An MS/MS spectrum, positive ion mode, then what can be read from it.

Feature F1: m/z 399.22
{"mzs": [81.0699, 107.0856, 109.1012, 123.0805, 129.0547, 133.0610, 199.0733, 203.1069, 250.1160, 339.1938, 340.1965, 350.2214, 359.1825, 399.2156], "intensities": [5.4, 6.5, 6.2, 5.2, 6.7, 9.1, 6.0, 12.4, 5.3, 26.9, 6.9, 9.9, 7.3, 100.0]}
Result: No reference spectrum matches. No confident formula. By mass alone: 109.1012 C8H13+, 107.0856 C8H11+, 81.0699 C6H9+. It comes off at 9.9 min.

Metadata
Source given for the study: environmental samples
Acquired on: Q Exactive
Preparation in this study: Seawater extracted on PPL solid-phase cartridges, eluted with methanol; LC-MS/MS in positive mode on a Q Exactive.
Material: seawater dissolved organic matter
Extract: PPL solid-phase extraction
Method: positive mode
Title: Marine DOM Hawaii K-Bay Survey
Repository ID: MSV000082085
